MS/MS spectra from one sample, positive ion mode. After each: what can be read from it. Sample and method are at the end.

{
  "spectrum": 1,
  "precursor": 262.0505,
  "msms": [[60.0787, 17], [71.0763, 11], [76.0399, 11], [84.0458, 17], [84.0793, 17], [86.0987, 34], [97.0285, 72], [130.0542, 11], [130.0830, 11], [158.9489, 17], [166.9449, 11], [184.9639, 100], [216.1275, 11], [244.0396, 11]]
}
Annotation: Losses from the precursor: H2O to 244.0396. Low-mass fragments fit 84.0458 C4H6NO+, 76.0399 C2H6NO2+. Formula: undetermined. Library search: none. RT 452 s.

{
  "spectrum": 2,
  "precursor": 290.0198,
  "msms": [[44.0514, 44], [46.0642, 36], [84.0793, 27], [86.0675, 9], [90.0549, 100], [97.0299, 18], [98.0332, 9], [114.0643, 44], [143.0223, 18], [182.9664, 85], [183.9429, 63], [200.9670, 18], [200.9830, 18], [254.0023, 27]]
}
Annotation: Low-mass fragments fit 90.0549 C3H8NO2+, 84.0793 C5H10N+, 46.0642 C2H8N+. Formula: undetermined. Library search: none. RT 452 s.

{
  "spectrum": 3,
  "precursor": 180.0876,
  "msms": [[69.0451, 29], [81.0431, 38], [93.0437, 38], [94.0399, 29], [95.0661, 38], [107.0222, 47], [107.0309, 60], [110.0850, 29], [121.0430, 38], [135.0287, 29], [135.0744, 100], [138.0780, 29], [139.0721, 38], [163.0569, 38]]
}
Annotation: Best ion formula, uncertain: C7H10N5O+. This scan alone may not settle the call. RT 453 s.

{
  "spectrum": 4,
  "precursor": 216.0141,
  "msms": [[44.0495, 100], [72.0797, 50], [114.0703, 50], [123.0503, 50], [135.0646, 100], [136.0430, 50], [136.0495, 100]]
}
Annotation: Ion formula C4H8N3NaO4P+; adduct and structure open. Another ion of the same compound would help confirm this. Much of the strong signal is not assigned to this ion. RT 453 s.

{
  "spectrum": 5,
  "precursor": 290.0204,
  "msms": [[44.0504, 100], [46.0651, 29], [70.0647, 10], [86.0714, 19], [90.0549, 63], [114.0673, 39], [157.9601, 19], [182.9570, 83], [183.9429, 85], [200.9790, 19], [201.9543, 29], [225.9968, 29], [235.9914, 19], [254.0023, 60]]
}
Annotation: Low-mass fragments fit 70.0647 C4H8N+, 46.0651 C2H8N+, 44.0504 C2H6N+. Formula: undetermined. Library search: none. RT 453 s.

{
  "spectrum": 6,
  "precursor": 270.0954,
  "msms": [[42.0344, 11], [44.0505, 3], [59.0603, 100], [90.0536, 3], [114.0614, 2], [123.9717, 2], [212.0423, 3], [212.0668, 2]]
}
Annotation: Low-mass fragments fit 59.0603 C2H7N2+, 42.0344 C2H4N+. Formula: undetermined. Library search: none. RT 454 s.

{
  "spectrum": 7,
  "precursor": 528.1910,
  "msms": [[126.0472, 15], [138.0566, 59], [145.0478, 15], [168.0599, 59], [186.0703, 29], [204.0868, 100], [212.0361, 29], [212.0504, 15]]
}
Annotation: Ion formula C20H34NO15+; adduct and structure open. RT 455 s.

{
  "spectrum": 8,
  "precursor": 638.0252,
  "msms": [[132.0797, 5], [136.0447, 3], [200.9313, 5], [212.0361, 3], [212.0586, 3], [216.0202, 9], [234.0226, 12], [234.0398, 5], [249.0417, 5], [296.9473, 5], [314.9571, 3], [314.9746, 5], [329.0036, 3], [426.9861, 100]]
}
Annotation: Tentative formulas, best first: C16H22N3O20P2+ (95% of fragment height). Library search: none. RT 455 s.

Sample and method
Sample origin: Homo sapiens
Acquired on: ABI Sciex 6600 TripleTOF
Study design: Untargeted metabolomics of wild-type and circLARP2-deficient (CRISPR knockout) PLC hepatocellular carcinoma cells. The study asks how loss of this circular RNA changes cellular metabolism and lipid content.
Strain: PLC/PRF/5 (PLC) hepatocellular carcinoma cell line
Genotype: circLARP2 knockout
Material: Cultured cells
Run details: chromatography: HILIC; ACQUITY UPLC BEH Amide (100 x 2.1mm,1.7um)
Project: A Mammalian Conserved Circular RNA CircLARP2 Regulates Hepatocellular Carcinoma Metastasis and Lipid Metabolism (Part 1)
